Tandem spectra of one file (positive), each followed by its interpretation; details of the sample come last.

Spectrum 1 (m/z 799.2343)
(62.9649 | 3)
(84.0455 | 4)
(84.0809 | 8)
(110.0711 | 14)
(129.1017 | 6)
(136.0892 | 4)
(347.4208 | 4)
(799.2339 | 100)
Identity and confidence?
Small ions: 110.0711 C5H8N3+, 84.0809 C5H10N+. Formula: undetermined. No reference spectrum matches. Retention time: 5.7 min. Collision energy 32.

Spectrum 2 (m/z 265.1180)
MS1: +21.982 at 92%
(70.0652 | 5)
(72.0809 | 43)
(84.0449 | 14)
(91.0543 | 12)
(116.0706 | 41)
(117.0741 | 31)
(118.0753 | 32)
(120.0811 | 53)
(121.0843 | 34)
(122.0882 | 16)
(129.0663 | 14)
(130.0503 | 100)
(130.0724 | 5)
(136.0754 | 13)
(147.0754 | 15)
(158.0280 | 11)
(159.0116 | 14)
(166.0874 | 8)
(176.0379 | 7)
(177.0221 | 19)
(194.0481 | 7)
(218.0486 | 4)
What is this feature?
Tentatively Phenylacetylglutamine, NC(=O)CCC(NC(=O)Cc1ccccc1)C(=O)O or a related isomer (C13H16N2O4, [M+H]+). Class: Carboxylic acids and derivatives. Retention time: 5.7 min. Collision energy 32.
Assigned peaks: 70.0652 C4H8N+; 72.0809 C4H10N+; 84.0449 C4H6NO+; 91.0543 C7H7+; 116.0706 C5H10NO2+; 120.0811 C8H10N+; 129.0663 C5H9N2O2+; 130.0503 C5H8NO3+; 136.0754 C8H10NO+; 166.0874 C9H12NO2+ loss of C4H5NO2
Possible structures for C13H16N2O4 [M+H]+ (probability): 0.47 Phenylacetylglutamine, NC(=O)CCC(NC(=O)Cc1ccccc1)C(=O)O; 0.53 not listed

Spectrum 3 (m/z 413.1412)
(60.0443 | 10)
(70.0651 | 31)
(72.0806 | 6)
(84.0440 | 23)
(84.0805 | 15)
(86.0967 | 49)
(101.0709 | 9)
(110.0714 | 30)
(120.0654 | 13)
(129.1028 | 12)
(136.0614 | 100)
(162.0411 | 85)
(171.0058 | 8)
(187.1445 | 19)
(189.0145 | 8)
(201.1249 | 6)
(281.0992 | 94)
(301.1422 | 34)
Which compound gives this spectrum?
[M+H]+ of C15H20N6O8; best candidate, uncertain: N6-Threonylcarbamoyladenosine, CC(O)C(NC(=O)Nc1ncnc2c1ncn2C1OC(CO)C(O)C1O)C(=O)O. Class: Purine nucleosides. The spectrum may be mixed. Retention time: 5.8 min. Collision energy 32.
Assigned peaks: 60.0443 C2H6NO+; 70.0651 C4H8N+; 72.0806 C4H10N+; 84.0440 C4H6NO+; 84.0805 C5H10N+; 86.0967 C5H12N+; 101.0709 C4H9N2O+; 110.0714 C5H8N3+; 120.0654 C4H10NO3+; 129.1028 C6H13N2O+; 162.0411 C6H4N5O+; 189.0145 C5H5N2O6+; 281.0992 C10H13N6O4+
Possible structures for C15H20N6O8 [M+H]+ (probability): 0.70 N6-Threonylcarbamoyladenosine, CC(O)C(NC(=O)Nc1ncnc2c1ncn2C1OC(CO)C(O)C1O)C(=O)O; 0.30 not listed

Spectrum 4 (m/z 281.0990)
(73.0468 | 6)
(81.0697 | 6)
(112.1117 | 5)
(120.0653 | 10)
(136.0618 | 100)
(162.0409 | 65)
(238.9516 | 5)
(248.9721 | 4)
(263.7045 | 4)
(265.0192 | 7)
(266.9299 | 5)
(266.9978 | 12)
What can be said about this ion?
[M+H]+ of C10H12N6O4; best candidate, uncertain: 3-hydroxy-2-(7H-purin-6-ylcarbamoylamino)butanoic acid, CC(O)C(NC(=O)Nc1ncnc2nc[nH]c12)C(=O)O. Retention time: 5.8 min. Collision energy 32.
Assigned peaks: 81.0697 C6H9+; 120.0653 C4H10NO3+; 136.0618 C5H6N5+; 162.0409 C6H4N5O+
Possible structures for C10H12N6O4 [M+H]+ (probability): 0.64 3-hydroxy-2-(7H-purin-6-ylcarbamoylamino)butanoic acid, CC(O)C(NC(=O)Nc1ncnc2nc[nH]c12)C(=O)O; 0.36 not listed

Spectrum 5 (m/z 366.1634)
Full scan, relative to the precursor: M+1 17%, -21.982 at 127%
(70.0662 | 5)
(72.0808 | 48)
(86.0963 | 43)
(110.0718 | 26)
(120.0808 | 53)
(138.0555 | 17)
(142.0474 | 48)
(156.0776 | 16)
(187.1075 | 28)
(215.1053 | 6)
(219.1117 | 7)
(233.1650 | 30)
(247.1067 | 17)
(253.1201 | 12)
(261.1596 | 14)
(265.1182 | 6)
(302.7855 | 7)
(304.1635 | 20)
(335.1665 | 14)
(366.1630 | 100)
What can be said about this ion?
C15H25N3NaO6+; most likely C15H25N3O6 as [M+Na]+. No structure assigned. This scan alone may not settle the call. Retention time: 5.8 min. Collision energy 32.
Assigned peaks: 70.0662 C4H8N+; 72.0808 C4H10N+; 86.0963 C5H12N+; 110.0718 C5H8N3+; 120.0808 C8H10N+; 138.0555 C7H8NO2+; 142.0474 C4H9NNaO3+; 187.1075 C8H15N2O3+; 233.1650 C14H21N2O+; 265.1182 C13H17N2O4+; 304.1635 C14H23N3NaO3+ loss of CH2O3; 366.1630 precursor

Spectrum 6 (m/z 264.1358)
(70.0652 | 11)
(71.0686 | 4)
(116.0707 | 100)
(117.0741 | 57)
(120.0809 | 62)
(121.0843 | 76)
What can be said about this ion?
Small ions: 120.0809 C8H10N+, 116.0707 C5H10NO2+, 70.0652 C4H8N+. Formula: undetermined. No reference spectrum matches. The spectrum may be mixed. Retention time: 5.8 min. Collision energy 32.

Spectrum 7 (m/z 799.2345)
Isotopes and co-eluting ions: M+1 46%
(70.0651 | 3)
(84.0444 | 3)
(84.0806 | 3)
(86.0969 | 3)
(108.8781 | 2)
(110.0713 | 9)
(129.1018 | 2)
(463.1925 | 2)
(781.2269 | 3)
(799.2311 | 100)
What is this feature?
Small ions: 110.0713 C5H8N3+, 86.0969 C5H12N+, 84.0806 C5H10N+, 84.0444 C4H6NO+, 70.0651 C4H8N+. Formula: undetermined. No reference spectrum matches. Retention time: 5.9 min. Collision energy 32.

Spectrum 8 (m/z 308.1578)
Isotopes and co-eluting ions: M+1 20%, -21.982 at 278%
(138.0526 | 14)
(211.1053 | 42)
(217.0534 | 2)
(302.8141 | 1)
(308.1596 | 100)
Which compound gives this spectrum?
C13H23N3NaO4+; most likely C13H23N3O4 as [M+Na]+. No structure assigned. Retention time: 5.9 min. Collision energy 32.
Assigned peaks: 138.0526 C5H9NNaO2+; 211.1053 C8H16N2NaO3+ loss of C5H7NO; 308.1596 precursor
Possible structures for C13H23N3O4 [M+Na]+ (probability): 0.05 Gly-Leu-Pro, CC(C)CC(NC(=O)CN)C(=O)N1CCCC1C(=O)O; 0.05 Gly-Ile-Pro, CCC(C)C(NC(=O)CN)C(=O)N1CCCC1C(=O)O; 0.90 not listed

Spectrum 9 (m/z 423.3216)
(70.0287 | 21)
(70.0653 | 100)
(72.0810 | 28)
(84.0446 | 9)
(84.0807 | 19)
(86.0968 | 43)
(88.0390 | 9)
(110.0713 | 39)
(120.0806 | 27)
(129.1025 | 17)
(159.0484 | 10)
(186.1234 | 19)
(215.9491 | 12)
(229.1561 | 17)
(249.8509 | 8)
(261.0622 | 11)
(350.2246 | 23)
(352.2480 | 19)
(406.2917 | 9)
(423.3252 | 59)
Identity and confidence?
Small ions: 129.1025 C6H13N2O+, 120.0806 C8H10N+, 110.0713 C5H8N3+, 88.0390 C3H6NO2+, 86.0968 C5H12N+, 84.0807 C5H10N+, 84.0446 C4H6NO+, 72.0810 C4H10N+, 70.0653 C4H8N+, 70.0287 C3H4NO+. Formula: undetermined. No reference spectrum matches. Retention time: 5.9 min. Collision energy 32.

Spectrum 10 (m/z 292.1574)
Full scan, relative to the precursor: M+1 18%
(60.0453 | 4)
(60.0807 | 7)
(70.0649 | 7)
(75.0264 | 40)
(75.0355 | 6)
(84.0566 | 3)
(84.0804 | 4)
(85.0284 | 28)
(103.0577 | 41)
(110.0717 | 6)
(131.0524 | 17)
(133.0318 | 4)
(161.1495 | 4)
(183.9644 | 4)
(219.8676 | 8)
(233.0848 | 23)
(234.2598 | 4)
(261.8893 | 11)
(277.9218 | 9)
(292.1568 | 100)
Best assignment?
Best ion formula, uncertain: C13H26NO4S+. Retention time: 5.9 min. Collision energy 32.
Assigned peaks: 60.0453 C2H6NO+; 60.0807 C3H10N+; 70.0649 C4H8N+; 75.0264 C3H7S+; 84.0804 C5H10N+; 85.0284 C4H5O2+; 103.0577 C5H11S+; 131.0524 C6H11OS+; 133.0318 C5H9O2S+; 233.0848 C10H17O4S+ loss of C3H9N; 292.1568 precursor

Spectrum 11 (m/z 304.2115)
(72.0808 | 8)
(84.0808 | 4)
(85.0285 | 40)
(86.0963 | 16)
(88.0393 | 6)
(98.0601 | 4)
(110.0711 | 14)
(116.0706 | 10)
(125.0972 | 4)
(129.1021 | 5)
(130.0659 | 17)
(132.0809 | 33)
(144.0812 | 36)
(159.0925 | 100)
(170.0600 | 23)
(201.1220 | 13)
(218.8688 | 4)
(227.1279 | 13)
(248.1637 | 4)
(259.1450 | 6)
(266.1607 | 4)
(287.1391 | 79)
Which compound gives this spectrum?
Ion formula C15H30NO5+; adduct and structure open. This scan alone may not settle the call. Much of the strong signal is not assigned to this ion. The spectrum may be mixed. Retention time: 5.9 min. Collision energy 32.

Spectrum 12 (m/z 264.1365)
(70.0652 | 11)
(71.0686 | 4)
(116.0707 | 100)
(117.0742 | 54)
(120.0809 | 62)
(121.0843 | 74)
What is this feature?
Small ions: 120.0809 C8H10N+, 116.0707 C5H10NO2+, 70.0652 C4H8N+. Formula: undetermined. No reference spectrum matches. The spectrum may be mixed. Retention time: 5.9 min. Collision energy 32.

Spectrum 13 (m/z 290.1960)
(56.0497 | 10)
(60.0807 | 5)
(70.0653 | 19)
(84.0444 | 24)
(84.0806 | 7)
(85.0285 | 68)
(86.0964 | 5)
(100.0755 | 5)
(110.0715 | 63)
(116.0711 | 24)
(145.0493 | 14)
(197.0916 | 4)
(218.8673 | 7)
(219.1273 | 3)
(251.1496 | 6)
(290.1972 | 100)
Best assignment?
Tentatively the lipid CAR 7:0;O (C14H27NO5, [M+H]+). The spectrum may be mixed. Retention time: 5.9 min. Collision energy 32.
Assigned peaks: 56.0497 C3H6N+; 60.0807 C3H10N+; 70.0653 C4H8N+; 84.0444 C4H6NO+; 84.0806 C5H10N+; 85.0285 C4H5O2+; 86.0964 C5H12N+; 100.0755 C5H10NO+; 116.0711 C5H10NO2+; 145.0493 C6H9O4+; 290.1972 precursor

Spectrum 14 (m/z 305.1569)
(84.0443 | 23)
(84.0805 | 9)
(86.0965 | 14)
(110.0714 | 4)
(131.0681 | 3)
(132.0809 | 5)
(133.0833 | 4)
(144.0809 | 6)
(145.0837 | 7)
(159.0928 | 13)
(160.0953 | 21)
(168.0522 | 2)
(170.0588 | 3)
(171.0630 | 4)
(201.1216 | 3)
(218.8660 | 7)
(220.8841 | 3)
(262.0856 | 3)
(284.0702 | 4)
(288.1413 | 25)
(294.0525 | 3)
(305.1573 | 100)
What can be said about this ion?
Small ions: 132.0809 C9H10N+, 110.0714 C5H8N3+, 86.0965 C5H12N+, 84.0805 C5H10N+, 84.0443 C4H6NO+. Formula: undetermined. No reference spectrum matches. The spectrum may be mixed. Retention time: 5.9 min. Collision energy 32.

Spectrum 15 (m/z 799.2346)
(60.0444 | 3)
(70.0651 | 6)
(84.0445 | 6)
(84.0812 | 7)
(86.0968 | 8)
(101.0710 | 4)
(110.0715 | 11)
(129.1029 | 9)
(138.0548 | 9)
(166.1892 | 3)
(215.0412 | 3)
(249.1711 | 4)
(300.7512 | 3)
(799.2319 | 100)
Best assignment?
Small ions: 138.0548 C7H8NO2+, 129.1029 C6H13N2O+, 110.0715 C5H8N3+, 101.0710 C4H9N2O+, 86.0968 C5H12N+, 84.0812 C5H10N+, 84.0445 C4H6NO+, 70.0651 C4H8N+, 60.0444 C2H6NO+. Formula: undetermined. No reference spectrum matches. Retention time: 5.9 min. Collision energy 32.

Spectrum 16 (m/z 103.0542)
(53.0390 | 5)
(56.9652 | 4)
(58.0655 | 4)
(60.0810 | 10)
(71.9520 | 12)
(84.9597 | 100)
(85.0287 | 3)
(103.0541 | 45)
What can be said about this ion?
Ion formula C8H7+; adduct and structure open. This ion alone may not settle the call. Much of the strong signal is not assigned to this ion. The spectrum may be mixed. Retention time: 6.0 min. Collision energy 32.

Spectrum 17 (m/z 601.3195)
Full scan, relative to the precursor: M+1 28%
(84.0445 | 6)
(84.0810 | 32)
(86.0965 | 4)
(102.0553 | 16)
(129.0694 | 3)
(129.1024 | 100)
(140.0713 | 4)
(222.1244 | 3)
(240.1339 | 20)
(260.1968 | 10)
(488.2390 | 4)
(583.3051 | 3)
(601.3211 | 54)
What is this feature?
C26H45N6O10+; most likely C26H44N6O10 as [M+H]+. No structure assigned. Class: Polypeptides. Retention time: 6.0 min. Collision energy 32.
Assigned peaks: 84.0445 C4H6NO+; 84.0810 C5H10N+; 86.0965 C5H12N+; 102.0553 C4H8NO2+; 129.1024 C6H13N2O+; 140.0713 C7H10NO2+; 240.1339 C11H18N3O3+; 260.1968 C12H26N3O3+; 601.3211 precursor

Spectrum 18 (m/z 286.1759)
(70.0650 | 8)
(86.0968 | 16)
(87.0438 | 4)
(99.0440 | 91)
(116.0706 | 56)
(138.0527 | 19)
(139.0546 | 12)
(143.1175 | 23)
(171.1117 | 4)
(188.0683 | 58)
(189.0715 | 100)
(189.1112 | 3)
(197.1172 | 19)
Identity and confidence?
C13H24N3O4+; most likely C13H23N3O4 as [M+H]+. No structure assigned. The spectrum may be mixed. Retention time: 6.0 min. Collision energy 32.
Assigned peaks: 70.0650 C4H8N+; 86.0968 C5H12N+; 99.0440 C5H7O2+; 116.0706 C5H10NO2+; 139.0546 C11H7+; 143.1175 C7H15N2O+; 197.1172 C11H17O3+ loss of C2H7N3O
Possible structures for C13H23N3O4 [M+H]+ (probability): 0.07 Gly-Ile-Pro, CCC(C)C(NC(=O)CN)C(=O)N1CCCC1C(=O)O; 0.06 Gly-Leu-Pro, CC(C)CC(NC(=O)CN)C(=O)N1CCCC1C(=O)O; 0.05 CC(C)CC(N)C(=O)NCC(=O)N1CCCC1C(=O)O; 0.82 not listed

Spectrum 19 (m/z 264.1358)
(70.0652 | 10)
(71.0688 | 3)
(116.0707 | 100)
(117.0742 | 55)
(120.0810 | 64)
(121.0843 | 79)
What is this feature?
Small ions: 120.0810 C8H10N+, 116.0707 C5H10NO2+, 70.0652 C4H8N+. Formula: undetermined. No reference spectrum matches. The spectrum may be mixed. Retention time: 6.1 min. Collision energy 32.

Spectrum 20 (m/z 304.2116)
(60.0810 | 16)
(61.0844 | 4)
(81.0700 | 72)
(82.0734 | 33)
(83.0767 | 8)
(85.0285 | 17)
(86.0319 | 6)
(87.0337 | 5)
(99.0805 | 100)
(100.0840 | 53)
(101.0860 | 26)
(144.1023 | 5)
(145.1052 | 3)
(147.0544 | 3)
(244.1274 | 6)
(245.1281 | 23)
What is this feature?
Small ions: 99.0805 C6H11O+, 85.0285 C4H5O2+, 81.0700 C6H9+, 60.0810 C3H10N+. Formula: undetermined. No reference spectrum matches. The spectrum may be mixed. Retention time: 6.1 min. Collision energy 32.

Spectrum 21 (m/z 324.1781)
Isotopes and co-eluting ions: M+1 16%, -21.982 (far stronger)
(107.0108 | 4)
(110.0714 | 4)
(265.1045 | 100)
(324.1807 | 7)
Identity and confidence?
Likely the lipid CAR 8:1;O (C15H27NO5, [M+Na]+). Retention time: 6.2 min. Collision energy 32.
Assigned peaks: 265.1045 C12H18NaO5+ loss of C3H9N; 324.1807 precursor

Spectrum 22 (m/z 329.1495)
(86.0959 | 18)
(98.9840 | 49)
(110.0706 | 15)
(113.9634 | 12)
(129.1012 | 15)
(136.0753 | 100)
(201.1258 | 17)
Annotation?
C18H21N2O4+; most likely C18H20N2O4 as [M+H]+. No structure assigned. Retention time: 6.2 min. Collision energy 32.
Assigned peaks: 86.0959 C5H12N+; 136.0753 C8H10NO+

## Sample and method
MS platform: Thermo Q Exactive HF-X Orbitrap
Run type: pooled QC
Run details: material: Seminal plasma; chromatography: Reversed phase; Acquity UPLC HSS T3 C18 (100 x 2.1mm, 1.8um)
Data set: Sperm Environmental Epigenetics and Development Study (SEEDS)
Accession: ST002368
